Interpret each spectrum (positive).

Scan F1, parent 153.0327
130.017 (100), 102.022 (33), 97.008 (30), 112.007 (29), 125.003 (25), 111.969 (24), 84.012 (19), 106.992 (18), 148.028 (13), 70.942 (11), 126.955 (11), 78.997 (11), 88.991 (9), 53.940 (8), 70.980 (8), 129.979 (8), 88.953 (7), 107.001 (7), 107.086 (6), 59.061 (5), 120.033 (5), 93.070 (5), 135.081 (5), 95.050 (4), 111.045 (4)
Likely magnesium adduct ion: MgC5H9N2S+. Elutes at 5.5 min.

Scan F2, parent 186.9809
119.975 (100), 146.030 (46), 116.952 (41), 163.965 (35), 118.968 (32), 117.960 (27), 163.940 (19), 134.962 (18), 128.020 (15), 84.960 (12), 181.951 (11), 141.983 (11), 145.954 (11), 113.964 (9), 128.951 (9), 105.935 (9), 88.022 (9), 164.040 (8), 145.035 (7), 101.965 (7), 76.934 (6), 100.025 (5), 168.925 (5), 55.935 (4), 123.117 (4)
Likely inorganic or metal-containing ion. Elutes at 5.4 min.

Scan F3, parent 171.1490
171.149 (100, precursor), 89.072 (57, C3H9N2O+ (C6H10 lost)), 72.045 (28, C3H6NO+ (C6H13N lost)), 130.017 (13), 88.953 (11), 106.004 (10), 83.086 (8, C6H11+ (C3H8N2O lost)), 148.028 (8), 129.020 (7), 87.994 (6), 105.004 (6), 86.993 (4), 148.019 (4), 112.007 (4), 69.071 (3, C5H9+), 148.052 (3), 113.108 (3, C6H13N2+ (C3H6O lost)), 69.984 (3), 102.022 (3), 120.033 (3), 130.009 (3), 125.096 (2, C8H13O+ (CH6N2 lost))
Ion C9H19N2O+, likely [M+H]+ of C9H18N2O; structure open. Elutes at 5.3 min.
Candidates for C9H18N2O [M+H]+, with the chance of each: 3-Cyclohexyl-1,1-dimethylurea, CN(C)C(=O)NC1CCCCC1 0.31; not listed 0.69

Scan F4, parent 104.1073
86.097 (100, C5H12N+ (H2O lost)), 104.107 (95, precursor), 58.066 (37, C3H8N+ (C2H6O lost)), 69.071 (24, C5H9+ (H2O + NH3 lost)), 60.081 (14, C3H10N+ (C2H4O lost)), 60.958 (11), 86.061 (10), 81.015 (8)
Best ion formula, uncertain: C5H14NO+. Elutes at 5.4 min.

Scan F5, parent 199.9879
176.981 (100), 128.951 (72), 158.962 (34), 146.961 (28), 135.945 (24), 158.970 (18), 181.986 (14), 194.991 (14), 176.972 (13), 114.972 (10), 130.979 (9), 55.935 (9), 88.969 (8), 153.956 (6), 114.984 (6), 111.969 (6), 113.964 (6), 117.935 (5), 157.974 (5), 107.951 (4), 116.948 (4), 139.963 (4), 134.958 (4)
Likely inorganic or metal-containing ion. Elutes at 5.3 min.

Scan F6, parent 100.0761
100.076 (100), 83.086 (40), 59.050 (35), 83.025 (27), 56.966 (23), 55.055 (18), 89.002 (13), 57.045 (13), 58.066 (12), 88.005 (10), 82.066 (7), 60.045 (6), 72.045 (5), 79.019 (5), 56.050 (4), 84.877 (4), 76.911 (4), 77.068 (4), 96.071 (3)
Best ion formula, uncertain: C5H10NO+. Possibly formed in the source. Elutes at 5.4 min.

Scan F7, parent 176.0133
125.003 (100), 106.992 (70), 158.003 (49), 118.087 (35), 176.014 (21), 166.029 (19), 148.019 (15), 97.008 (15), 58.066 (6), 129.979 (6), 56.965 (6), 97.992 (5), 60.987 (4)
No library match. No confident formula. Precursor loses H2O to 158.003, CO to 148.019. Elutes at 5.5 min.

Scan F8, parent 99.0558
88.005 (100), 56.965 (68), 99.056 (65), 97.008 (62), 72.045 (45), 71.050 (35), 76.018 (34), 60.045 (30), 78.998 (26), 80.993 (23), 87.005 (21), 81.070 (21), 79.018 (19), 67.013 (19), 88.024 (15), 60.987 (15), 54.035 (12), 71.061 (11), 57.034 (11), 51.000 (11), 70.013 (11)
Best ion formula, uncertain: C4H7N2O+. The call may need more than this one scan. Elutes at 5.4 min.

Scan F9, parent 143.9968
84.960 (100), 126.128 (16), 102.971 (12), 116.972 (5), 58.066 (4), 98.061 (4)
Likely inorganic or metal-containing ion. Elutes at 5.4 min.

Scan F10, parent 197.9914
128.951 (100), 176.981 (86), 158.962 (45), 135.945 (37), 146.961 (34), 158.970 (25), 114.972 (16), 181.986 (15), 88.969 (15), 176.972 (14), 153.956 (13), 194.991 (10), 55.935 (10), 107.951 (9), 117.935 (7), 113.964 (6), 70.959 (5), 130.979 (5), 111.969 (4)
Likely inorganic or metal-containing ion. Elutes at 5.5 min.

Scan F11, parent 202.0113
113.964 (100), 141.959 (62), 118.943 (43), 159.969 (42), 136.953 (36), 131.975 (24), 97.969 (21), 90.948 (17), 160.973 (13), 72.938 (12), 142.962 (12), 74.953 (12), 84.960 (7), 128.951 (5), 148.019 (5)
Likely inorganic or metal-containing ion. Elutes at 5.4 min.

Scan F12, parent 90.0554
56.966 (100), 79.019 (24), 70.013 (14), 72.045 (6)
Best ion formula, uncertain: C3H8NO2+. Much of the strong signal is not assigned to this ion. Elutes at 5.4 min.

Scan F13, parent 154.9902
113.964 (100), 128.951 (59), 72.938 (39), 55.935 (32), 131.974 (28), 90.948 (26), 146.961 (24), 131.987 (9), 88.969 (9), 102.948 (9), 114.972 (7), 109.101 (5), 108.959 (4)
Likely inorganic or metal-containing ion. Elutes at 5.4 min.

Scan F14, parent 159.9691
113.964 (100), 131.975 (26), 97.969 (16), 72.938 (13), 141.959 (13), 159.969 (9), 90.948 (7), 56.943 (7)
Likely inorganic or metal-containing ion. Elutes at 5.3 min.

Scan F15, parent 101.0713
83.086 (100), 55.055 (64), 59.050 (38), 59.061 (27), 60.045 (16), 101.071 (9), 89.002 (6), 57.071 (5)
Best ion formula, uncertain: C4H9N2O+. Elutes at 5.4 min.

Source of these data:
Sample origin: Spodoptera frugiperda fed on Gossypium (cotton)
Acquired on: Q Exactive
Preparation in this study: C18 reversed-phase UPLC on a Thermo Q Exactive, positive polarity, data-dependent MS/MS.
Material: larval midgut content
Method: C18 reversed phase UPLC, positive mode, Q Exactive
Study: Massive Cotton pos gutcontent faeces
